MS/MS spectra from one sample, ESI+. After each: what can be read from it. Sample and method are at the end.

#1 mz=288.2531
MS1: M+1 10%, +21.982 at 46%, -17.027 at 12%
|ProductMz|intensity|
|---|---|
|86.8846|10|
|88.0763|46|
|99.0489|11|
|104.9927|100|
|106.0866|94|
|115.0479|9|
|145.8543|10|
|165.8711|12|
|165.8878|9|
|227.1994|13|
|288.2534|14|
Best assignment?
[M+H]+ of C16H33NO3; a weak lead is Lauryl diethanolamide, CCCCCCCCCCCC(=O)N(CCO)CCO or something close to it. Estimated probability 0.59. Observed at 0.8 min.
Ranked candidates for C16H33NO3 [M+H]+: Lauryl diethanolamide, CCCCCCCCCCCC(=O)N(CCO)CCO: 0.59; not listed: 0.41
Annotated peaks: 88.0763 C4H10NO+; 106.0866 C4H12NO2+ (C12H22O lost); 288.2534 precursor

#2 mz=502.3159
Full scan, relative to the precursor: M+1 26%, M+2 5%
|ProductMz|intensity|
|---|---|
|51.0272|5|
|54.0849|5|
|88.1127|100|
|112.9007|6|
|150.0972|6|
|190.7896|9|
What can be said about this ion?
Ranked ion formulas (unconfirmed): C29H44NO6+ (44% of fragment height); C22H49NO9P+ (44% of fragment height). Observed at 0.8 min.

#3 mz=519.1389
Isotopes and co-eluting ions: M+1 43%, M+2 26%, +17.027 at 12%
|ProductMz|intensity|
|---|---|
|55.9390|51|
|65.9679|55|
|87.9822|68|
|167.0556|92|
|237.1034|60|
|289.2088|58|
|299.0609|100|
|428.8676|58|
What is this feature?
Reads as siloxane background ion. This scan alone may not settle the call. Estimated probability 0.93. Observed at 1.0 min.

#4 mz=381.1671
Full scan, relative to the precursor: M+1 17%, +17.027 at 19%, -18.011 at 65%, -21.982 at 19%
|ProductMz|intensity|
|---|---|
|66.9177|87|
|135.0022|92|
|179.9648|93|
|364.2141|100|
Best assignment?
Ion formula probably C21H26NaO5+. This ion alone may not settle the call. Some main peaks are unassigned, so the spectrum may be mixed. Observed at 0.5 min.

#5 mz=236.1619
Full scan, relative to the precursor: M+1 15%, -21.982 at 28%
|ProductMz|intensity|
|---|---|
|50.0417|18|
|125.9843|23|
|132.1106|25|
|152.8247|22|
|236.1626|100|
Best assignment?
Ion formula probably C12H23NNaO2+. This ion alone may not settle the call. Observed at 0.4 min.

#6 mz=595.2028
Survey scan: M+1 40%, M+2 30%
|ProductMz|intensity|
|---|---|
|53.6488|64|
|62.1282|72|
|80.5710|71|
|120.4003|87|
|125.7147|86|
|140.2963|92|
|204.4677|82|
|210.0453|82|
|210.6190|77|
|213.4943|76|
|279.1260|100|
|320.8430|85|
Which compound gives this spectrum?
Ion formula probably C28H28N8NaO6+. Some main peaks are unassigned, so the spectrum may be mixed. Observed at 0.1 min.

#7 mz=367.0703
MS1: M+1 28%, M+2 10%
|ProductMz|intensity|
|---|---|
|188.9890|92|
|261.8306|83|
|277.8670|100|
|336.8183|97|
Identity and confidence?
Reads as inorganic or metal-containing ion. Estimated probability 0.65. Observed at 1.0 min.

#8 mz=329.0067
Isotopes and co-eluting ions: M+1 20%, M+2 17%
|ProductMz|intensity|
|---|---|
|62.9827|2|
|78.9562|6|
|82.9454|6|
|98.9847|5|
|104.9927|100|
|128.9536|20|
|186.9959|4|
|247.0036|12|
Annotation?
Ranked ion formulas (unconfirmed): C9H12N2NaO6P2+ (63% of fragment height). Observed at 0.4 min.

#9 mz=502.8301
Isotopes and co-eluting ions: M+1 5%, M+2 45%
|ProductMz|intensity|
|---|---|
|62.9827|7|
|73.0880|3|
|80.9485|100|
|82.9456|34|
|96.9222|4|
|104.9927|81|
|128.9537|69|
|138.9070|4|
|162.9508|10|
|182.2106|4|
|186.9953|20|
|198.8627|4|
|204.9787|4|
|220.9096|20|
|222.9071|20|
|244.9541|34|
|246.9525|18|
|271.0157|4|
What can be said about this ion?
Reads as inorganic or metal-containing ion. Estimated probability 0.80. Observed at 0.3 min.

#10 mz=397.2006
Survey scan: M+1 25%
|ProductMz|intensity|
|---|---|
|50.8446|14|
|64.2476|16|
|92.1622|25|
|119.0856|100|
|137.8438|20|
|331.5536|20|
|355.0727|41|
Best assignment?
Ion formula probably C24H29O5+. Some main peaks are unassigned, so the spectrum may be mixed. Observed at 0.8 min.

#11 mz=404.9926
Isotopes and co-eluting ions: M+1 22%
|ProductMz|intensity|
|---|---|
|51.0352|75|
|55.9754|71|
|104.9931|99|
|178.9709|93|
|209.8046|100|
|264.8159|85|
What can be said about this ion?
Reads as inorganic or metal-containing ion. Estimated probability 0.65. Observed at 0.8 min.

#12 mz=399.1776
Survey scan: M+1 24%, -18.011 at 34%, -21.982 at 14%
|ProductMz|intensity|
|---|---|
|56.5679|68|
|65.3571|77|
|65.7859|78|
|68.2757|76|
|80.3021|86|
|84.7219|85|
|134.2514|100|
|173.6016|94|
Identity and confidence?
Ion formula probably C21H28NaO6+. This ion alone may not settle the call. Some main peaks are unassigned, so the spectrum may be mixed. Observed at 0.7 min.

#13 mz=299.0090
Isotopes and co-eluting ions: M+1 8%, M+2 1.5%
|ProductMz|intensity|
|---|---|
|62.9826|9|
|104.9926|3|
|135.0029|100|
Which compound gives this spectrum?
No annotation. Observed at 0.2 min.

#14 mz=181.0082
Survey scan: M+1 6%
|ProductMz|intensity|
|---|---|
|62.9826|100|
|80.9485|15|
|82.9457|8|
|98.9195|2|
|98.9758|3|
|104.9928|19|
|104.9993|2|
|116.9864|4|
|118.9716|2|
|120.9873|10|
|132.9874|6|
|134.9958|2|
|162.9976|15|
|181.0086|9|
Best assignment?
Reads as inorganic or metal-containing ion. Estimated probability 0.80. Observed at 0.2 min.

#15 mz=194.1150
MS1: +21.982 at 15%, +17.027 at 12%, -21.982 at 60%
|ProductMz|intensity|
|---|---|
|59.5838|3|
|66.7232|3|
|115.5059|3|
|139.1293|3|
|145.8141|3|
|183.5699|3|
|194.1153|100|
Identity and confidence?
Ion formula probably C9H17NNaO2+. This scan alone may not settle the call. Observed at 0.2 min.

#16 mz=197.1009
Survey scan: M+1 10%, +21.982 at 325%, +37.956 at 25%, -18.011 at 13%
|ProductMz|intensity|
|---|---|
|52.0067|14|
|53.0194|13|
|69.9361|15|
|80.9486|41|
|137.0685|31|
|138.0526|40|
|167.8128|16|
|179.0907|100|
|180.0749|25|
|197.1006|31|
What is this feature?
Likely Arginine, NC(N)=NCCCC(N)C(=O)O (C6H14N4O2, [M+Na]+). Estimated probability 0.75. Observed at 0.4 min.
Ranked candidates for C6H14N4O2 [M+Na]+: Arginine, NC(N)=NCCCC(N)C(=O)O: 0.75; not listed: 0.25
Annotated peaks: 52.0067 C2N2+•; 137.0685 C5H10N2NaO+ (CH4N2O lost); 138.0526 C5H9NNaO2+ (CH5N3 lost); 179.0907 C6H12N4NaO+ (H2O lost); 180.0749 C6H11N3NaO2+ (NH3 lost); 197.1006 precursor

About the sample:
Organism: Homo sapiens
Instrument: Thermo Scientific Q Exactive Orbitrap
Sample metadata: material: cerebrospinal fluid; clinical group: secondary progressive multiple sclerosis; method: lipidomics positive mode; time: run-in start (before transplantation); treatment: intracerebroventricular transplantation of allogeneic neural stem cells; time group: START
Project: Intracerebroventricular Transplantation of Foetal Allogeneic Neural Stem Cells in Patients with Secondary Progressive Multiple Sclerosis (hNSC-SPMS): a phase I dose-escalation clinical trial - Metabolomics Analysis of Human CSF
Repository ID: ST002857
